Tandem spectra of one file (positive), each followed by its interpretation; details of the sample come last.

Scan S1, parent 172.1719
strong (>30%): 69.0690 [C5H9+ (loss of C5H13NO)] 74.0597 [C3H8NO+ (loss of C7H14)] 88.0760 [C4H10NO+ (loss of C6H12)] 102.0914 [C5H12NO+ (loss of C5H10)] 172.1700 [C10H22NO+ precursor]
medium (5-30%): 56.9644 57.0701 [C4H9+ (loss of C6H13NO)] 67.0543 [C5H7+ (loss of C5H15NO)] 70.0651 [C4H8N+ (loss of C6H14O)] 71.0850 [C5H11+ (loss of C5H11NO)] 74.9301 81.0705 [C6H9+ (loss of C4H13NO)] 82.0143 83.0851 [C6H11+ (loss of C4H11NO)] 84.9601 86.0588 86.0971 [C5H12N+ (loss of C5H10O)] 89.9396 93.0705 [C7H9+ (loss of C3H13NO)] 100.0761 [C5H10NO+ (loss of C5H12)] 103.0947 107.0847 108.9144 113.9860 116.0207 116.1072 [C6H14NO+ (loss of C4H8)] 122.0187 150.0133
Identity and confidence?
Ion C10H22NO+, likely [M+H]+ of C10H21NO; structure open. Retention 32.1 min.
Structure candidates for C10H21NO [M+H]+, most likely first: Decanamide, CCCCCCCCCC(N)=O, p=0.20 | N-pentylpentanamide, CCCCCNC(=O)CCCC, p=0.08 | something else, p=0.72

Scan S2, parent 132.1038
strong (>30%): 69.0694 [C5H9+ (loss of CH5NO2)] 86.0970 [C5H12N+ (loss of CH2O2)]
medium (5-30%): 56.9646 60.9570 61.0279 [C2H5O2+ (loss of C4H9N)] 62.0560 62.9287 64.9273 67.9364 68.0482 71.0015 71.9279 72.0442 [C3H6NO+ (loss of C3H8O)] 72.0809 [C4H10N+ (loss of C2H4O2)] 72.9361 79.0540 [C6H7+ (loss of 2 H2O + NH3)] 84.0449 [C4H6NO+ (loss of C2H8O)] 84.9591 87.1001 90.9029 92.0552 98.0083 103.0533 108.9866 113.9653 116.9662 122.9691 130.0666
What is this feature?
Ion C6H14NO2+, likely [M+H]+ of C6H13NO2; structure open. A better scan would help confirm this. Retention 32.1 min.
Structure candidates for C6H13NO2 [M+H]+, most likely first: Isoleucine, CCC(C)C(N)C(=O)O, p=0.19 | Leucine, CC(C)CC(N)C(=O)O, p=0.08 | Norleucine, CCCCC(N)C(=O)O, p=0.03 | something else, p=0.70

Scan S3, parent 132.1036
strong (>30%): 86.0967 [C5H12N+ (loss of CH2O2)]
medium (5-30%): 56.9641 62.9294 69.0696 [C5H9+ (loss of CH5NO2)] 70.0653 [C4H8N+ (loss of C2H6O2)] 83.9750 87.0987 91.0544 105.0712 115.9645
weak (<5%): 59.0485 67.9367 75.9446 79.0549 81.0693 84.0444 85.0765 86.9744 90.0455 90.9767 97.9904 99.0062 104.0528 110.9112 118.9655 120.0308 130.0659 130.1587
Best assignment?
Ion C6H14NO2+, likely [M+H]+ of C6H13NO2; structure open. Retention 32.1 min.
Structure candidates for C6H13NO2 [M+H]+, most likely first: Isoleucine, CCC(C)C(N)C(=O)O, p=0.22 | Leucine, CC(C)CC(N)C(=O)O, p=0.09 | Norleucine, CCCCC(N)C(=O)O, p=0.04 | something else, p=0.65

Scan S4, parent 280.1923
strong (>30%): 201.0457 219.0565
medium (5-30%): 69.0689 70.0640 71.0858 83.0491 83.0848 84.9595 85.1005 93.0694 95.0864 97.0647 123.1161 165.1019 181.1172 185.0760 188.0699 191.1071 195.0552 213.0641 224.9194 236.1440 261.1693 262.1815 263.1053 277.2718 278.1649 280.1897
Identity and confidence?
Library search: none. Formula: undetermined. Small ions: 97.0647 C6H9O+, 83.0491 C5H7O+, 71.0858 C5H11+. Retention 32.1 min.

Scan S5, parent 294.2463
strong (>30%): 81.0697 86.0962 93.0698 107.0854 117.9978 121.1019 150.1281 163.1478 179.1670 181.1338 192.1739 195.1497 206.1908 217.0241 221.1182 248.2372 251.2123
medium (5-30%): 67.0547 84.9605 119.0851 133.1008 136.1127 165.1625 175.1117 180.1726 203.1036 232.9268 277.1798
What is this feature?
Best ion formula, uncertain: C18H32NO2+. Retention 32.1 min.

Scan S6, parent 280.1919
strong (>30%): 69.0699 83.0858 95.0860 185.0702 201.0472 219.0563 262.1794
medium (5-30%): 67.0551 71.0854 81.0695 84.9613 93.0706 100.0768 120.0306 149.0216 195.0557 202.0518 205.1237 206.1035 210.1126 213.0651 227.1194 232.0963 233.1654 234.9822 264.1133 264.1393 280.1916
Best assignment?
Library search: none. Formula: undetermined. Precursor loses H2O to 262.1794. Small ions: 95.0860 C7H11+, 83.0858 C6H11+, 81.0695 C6H9+, 71.0854 C5H11+, 69.0699 C5H9+. Retention 32.2 min.

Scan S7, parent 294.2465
strong (>30%): 69.0696 [C5H9+] 107.0853 [C8H11+ (loss of C10H21NO2)] 121.1011 [C9H13+ (loss of C9H19NO2)] 136.1121 [C9H14N+ (loss of C9H18O2)] 137.1180 150.1285 [C10H16N+ (loss of C8H16O2)] 163.1489 [C12H19+ (loss of C6H13NO2)] 164.1441 [C11H18N+ (loss of C7H14O2)] 179.1663 181.1325 195.1489 206.1910 [C14H24N+ (loss of C4H8O2)] 217.0227 221.1170 248.2380 [C17H30N+ (loss of CH2O2)] 265.0978 294.2444 [C18H32NO2+ precursor]
medium (5-30%): 86.0968 [C5H12N+] 93.0701 [C7H9+] 95.0879 115.9629 136.0092 175.1115 192.1756 [C13H22N+ (loss of C5H10O2)] 238.1820 249.2415 266.2113 [C16H28NO2+ (loss of C2H4)] 277.1803
Identity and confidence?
Best ion formula, uncertain: C18H32NO2+. Retention 32.2 min.

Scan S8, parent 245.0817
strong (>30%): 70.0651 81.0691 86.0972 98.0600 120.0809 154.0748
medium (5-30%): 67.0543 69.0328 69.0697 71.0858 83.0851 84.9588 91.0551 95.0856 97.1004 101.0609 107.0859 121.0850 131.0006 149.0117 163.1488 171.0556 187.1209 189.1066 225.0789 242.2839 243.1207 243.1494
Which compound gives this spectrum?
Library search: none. Formula: undetermined. Small ions: 107.0859 C8H11+, 98.0600 C5H8NO+, 70.0651 C4H8N+, 67.0543 C5H7+. Possible markers: 70.0651 (proline immonium). Retention 32.2 min.

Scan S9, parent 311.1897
strong (>30%): 209.1180 [C12H17O3+ (loss of C5H10O2)]
medium (5-30%): 184.0760 191.1057 210.1207 237.1131 [C13H17O4+ (loss of C4H10O)]
weak (<5%): 81.0701 238.1198 296.2961
What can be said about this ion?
Ion C17H27O5+, likely [M+H]+ of C17H26O5; structure open. A better scan would help confirm this. Retention 32.3 min.

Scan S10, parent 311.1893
strong (>30%): 209.1178 [C12H17O3+ (loss of C5H10O2)]
medium (5-30%): 191.1080 210.1211 237.1127 [C13H17O4+ (loss of C4H10O)]
weak (<5%): 184.0758 238.1163
What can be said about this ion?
Ion C17H27O5+, likely [M+H]+ of C17H26O5; structure open. A better scan would help confirm this. Retention 32.3 min.

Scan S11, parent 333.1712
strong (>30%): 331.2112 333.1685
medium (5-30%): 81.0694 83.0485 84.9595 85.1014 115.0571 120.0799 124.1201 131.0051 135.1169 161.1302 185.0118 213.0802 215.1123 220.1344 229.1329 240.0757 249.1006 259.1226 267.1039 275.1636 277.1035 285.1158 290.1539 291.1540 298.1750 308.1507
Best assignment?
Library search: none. Formula: undetermined. Small ions: 135.1169 C10H15+, 85.1014 C6H13+, 81.0694 C6H9+. Retention 32.3 min.

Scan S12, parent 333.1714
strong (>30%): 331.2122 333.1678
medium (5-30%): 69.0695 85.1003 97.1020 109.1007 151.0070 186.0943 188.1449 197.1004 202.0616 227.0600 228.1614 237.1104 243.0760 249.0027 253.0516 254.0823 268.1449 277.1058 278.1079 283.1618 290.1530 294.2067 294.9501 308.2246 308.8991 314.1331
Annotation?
Composition C17H26NaO5+; not identified further. Another ion of the same compound would help confirm this. Retention 32.3 min.

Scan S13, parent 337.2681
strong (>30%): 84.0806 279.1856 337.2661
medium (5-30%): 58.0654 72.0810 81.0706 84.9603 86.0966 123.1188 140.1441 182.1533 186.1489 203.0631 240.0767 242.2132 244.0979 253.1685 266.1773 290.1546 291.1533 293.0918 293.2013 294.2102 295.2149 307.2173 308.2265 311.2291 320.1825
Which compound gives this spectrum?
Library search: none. Tentative formulas, best first: C23H33N2+ (score 0.16, explains 49%). Small ions: 140.1441 C9H18N+, 86.0966 C5H12N+, 84.0806 C5H10N+, 81.0706 C6H9+, 72.0810 C4H10N+, 58.0654 C3H8N+. Possible markers: 86.0966 (leucine or isoleucine immonium), 84.0806 (lysine or pipecolate immonium). Retention 32.4 min.

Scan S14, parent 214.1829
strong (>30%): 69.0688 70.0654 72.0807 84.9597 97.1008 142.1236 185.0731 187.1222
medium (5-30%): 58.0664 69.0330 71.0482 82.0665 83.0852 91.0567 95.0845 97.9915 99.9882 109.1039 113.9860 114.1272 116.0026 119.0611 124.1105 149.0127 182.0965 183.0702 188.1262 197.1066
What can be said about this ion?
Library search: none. Formula: undetermined. Retention 32.4 min.

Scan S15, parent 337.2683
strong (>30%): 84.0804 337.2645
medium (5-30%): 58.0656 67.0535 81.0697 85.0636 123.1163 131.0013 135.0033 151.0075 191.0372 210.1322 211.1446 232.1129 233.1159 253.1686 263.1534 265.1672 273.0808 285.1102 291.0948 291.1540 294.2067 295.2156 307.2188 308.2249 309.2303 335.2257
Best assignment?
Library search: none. Formula: undetermined. Small ions: 84.0804 C5H10N+, 81.0697 C6H9+, 58.0656 C3H8N+. Possible markers: 84.0804 (lysine or pipecolate immonium). Retention 32.4 min.

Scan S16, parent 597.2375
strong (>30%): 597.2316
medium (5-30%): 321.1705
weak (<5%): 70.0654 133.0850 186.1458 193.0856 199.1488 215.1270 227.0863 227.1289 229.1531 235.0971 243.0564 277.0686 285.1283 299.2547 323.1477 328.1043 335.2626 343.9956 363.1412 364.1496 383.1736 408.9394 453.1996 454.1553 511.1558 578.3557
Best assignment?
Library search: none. Formula: undetermined. Small ions: 70.0654 C4H8N+. Possible markers: 70.0654 (proline immonium). Retention 32.4 min.

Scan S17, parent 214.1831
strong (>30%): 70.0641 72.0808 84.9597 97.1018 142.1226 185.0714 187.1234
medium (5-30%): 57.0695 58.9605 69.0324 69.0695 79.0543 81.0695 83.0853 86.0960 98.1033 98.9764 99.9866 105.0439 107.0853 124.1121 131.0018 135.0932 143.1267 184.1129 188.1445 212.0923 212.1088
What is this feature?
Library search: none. Tentative formulas, best first: C12H24NO2+ (score 0.27, explains 48%). Retention 32.4 min.

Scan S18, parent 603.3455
strong (>30%): 227.1281 [C12H19O4+] 397.2228 [C21H33O7+] 415.2336 [C21H35O8+ (loss of C9H16O4)]
medium (5-30%): 125.0965 [C8H13O+] 171.1022 [C9H15O3+] 189.1128 [C9H17O4+] 228.1318 245.1391 [C12H21O5+] 305.1745 [C18H25O4+] 314.1730 [C16H26O6+•] 379.2109 [C21H31O6+] 398.2255 416.2373 567.3160 [C30H47O10+ (loss of 2 H2O)]
weak (<5%): 153.0907 [C9H13O2+] 315.1754 323.1854 [C18H27O5+] 549.3084 [C30H45O9+ (loss of 3 H2O)] 585.3289 [C30H49O11+ (loss of H2O)]
Identity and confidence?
Best ion formula, uncertain: C30H51O12+. Retention 32.6 min.

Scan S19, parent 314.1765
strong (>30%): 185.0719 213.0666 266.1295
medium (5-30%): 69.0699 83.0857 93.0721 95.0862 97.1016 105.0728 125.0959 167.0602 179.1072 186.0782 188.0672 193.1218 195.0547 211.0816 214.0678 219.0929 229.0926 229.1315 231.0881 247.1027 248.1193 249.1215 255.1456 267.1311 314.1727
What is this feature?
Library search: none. Formula: undetermined. Small ions: 125.0959 C8H13O+, 97.1016 C7H13+, 95.0862 C7H11+, 83.0857 C6H11+, 69.0699 C5H9+. Retention 32.6 min.

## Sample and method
Instrument: maXis
Preparation in this study: Cultures grown in DMBgly, KsB, MM9 or R4 media; extracts analysed by LC-MS/MS on a maXis qTOF.
Run type: medium control
Medium: MM9
Dataset: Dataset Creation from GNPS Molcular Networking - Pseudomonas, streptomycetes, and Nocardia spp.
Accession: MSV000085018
